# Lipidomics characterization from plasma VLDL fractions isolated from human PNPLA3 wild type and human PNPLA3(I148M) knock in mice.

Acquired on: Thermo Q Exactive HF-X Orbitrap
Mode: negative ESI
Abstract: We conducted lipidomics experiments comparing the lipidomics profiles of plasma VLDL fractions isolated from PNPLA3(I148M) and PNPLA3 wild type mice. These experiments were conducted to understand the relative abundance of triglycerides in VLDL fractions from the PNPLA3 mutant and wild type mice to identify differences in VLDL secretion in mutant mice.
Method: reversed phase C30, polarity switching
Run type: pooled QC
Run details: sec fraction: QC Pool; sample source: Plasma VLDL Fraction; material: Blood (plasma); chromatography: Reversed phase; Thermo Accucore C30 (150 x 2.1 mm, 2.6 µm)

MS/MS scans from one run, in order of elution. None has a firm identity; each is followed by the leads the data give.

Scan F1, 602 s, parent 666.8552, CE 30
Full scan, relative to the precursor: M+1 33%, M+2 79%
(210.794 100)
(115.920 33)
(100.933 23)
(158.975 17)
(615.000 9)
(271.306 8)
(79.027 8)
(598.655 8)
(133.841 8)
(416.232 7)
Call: Reads as inorganic or metal-containing ion. Estimated probability 0.65.

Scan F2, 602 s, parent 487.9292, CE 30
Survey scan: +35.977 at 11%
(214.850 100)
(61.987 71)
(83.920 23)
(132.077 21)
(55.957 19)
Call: Reads as inorganic or metal-containing ion. Estimated probability 0.65.

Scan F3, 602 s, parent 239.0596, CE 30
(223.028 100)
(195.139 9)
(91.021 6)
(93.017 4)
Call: Ranked ion formulas (unconfirmed): C6H9F2N4O4- (score 0.86, explains 53%); C8H15O6S- (score 0.09, explains 53%). If right, neutral C6H10F2N4O4, [M-H]-. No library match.

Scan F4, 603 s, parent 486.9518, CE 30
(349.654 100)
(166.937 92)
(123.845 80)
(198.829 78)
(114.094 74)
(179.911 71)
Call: Reads as inorganic or metal-containing ion. Estimated probability 0.65. The spectrum may be mixed.

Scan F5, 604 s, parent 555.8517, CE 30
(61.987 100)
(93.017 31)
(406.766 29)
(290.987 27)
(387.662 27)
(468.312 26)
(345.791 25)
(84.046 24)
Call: Reads as inorganic or metal-containing ion. Estimated probability 0.65.

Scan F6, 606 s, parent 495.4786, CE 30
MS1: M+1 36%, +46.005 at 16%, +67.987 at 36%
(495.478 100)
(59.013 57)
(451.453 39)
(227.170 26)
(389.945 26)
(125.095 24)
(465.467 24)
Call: Composition C32H63O3-; not identified further.

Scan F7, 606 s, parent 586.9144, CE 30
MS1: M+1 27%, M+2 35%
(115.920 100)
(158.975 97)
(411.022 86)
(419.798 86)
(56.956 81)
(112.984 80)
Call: Reads as inorganic or metal-containing ion. Estimated probability 0.65.

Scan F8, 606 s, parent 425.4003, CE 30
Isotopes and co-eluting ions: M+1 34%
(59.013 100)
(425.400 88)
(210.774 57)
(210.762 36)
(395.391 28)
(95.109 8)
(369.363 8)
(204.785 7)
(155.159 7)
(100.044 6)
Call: Tentative composition C27H53O3-. This scan alone may not settle the call.
